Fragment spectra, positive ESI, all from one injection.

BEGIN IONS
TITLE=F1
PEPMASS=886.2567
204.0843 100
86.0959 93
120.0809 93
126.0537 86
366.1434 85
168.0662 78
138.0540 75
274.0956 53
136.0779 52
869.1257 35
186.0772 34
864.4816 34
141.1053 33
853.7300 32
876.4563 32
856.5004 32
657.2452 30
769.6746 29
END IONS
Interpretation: Small ions: 86.0959 C5H12N+. Possible markers: 86.0959 (leucine or isoleucine immonium). Eluted at 3.6 min.

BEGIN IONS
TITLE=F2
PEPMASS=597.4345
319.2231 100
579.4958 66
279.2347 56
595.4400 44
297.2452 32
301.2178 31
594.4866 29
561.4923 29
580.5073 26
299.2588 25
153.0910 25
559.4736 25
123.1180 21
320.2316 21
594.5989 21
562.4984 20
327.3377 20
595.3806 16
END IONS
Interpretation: Small ions: 123.1180 C9H15+. Eluted at 6.0 min.

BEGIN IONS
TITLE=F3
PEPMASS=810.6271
184.0748 100
808.5754 30
146.9836 16
625.5147 11 C34H74O7P+
807.5612 10
806.5539 8
185.0773 8
750.5152 6
86.0974 6 C5H12N+
623.5217 5
647.5328 5
147.9984 4
674.6010 4
597.2332 4
137.0554 4
749.5088 4
616.5244 4
125.0050 3
END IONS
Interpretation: Best ion formula, uncertain: C45H90NNaO7P+. This ion alone may not settle the call. Estimated probability 0.51. Eluted at 6.5 min.

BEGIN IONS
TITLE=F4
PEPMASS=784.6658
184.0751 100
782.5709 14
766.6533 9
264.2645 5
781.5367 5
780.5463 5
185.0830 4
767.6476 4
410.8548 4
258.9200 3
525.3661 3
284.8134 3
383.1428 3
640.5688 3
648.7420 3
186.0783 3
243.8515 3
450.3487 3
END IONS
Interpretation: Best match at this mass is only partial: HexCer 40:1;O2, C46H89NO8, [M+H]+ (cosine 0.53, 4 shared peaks). Eluted at 6.7 min.

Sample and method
Organism: Homo sapiens
Instrument: maXis
Preparation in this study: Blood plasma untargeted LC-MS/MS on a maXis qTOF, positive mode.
Material: blood plasma
Treatment: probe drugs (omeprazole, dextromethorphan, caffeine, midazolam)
Method: LC-MS/MS positive mode maXis
Clinical group: after antibiotics
Time: 480 min after dosing
Project: INN - Drug Metabolism Blood
MassIVE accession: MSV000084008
